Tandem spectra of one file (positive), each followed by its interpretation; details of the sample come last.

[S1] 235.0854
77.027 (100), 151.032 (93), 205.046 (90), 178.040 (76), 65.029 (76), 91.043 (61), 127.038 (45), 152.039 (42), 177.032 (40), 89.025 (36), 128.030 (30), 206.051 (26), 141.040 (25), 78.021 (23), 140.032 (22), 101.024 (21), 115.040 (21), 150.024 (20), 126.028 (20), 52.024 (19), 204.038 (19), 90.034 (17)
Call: Ion formula probably C15H11N2O+. A better scan would help confirm this. Much of the strong signal is not assigned to this ion. Eluted at 84 s.

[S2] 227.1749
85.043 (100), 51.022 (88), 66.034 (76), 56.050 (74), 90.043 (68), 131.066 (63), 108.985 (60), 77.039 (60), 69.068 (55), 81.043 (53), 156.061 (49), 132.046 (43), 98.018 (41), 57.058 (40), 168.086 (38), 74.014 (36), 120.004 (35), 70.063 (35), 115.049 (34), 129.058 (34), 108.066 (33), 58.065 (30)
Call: C12H23N2O2+; most likely C12H22N2O2 as [M+H]+. No structure assigned. A better scan would help confirm this. Confidence 0.71. Eluted at 84 s.
Peak assignments: 51.022: C4H3+; 56.050: C3H6N+; 58.065: C3H8N+; 66.034: C4H4N+; 69.068: C5H9+; 77.039: C6H5+; 81.043: C4H5N2+; 115.049: C4H7N2O2+
Candidates for C12H22N2O2 [M+H]+, with the chance of each: 1-N,2-N-bis(prop-2-enoxy)cyclohexane-1,2-diamine, C=CCONC1CCCCC1NOCC=C, p=31%; 1-(2-aminoethylamino)-2-cyclooct-2-yn-1-yloxyethanol, NCCNC(O)COC1C#CCCCCC1, p=3%; other, p=66%

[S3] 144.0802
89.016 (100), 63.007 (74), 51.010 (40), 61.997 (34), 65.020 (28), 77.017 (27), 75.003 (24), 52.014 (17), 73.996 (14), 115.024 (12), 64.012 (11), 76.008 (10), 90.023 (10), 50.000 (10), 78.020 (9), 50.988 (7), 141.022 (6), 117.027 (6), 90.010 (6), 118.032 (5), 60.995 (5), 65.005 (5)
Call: Ion formula C10H10N+; adduct and structure open. A better scan would help confirm this. Much of the strong signal is not assigned to this ion. Eluted at 88 s.

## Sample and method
Source: Antarctic bacteria
Instrument: Agilent QTOF
Medium: YES
Treatment: sodium nitroprusside (SNP)
Dataset: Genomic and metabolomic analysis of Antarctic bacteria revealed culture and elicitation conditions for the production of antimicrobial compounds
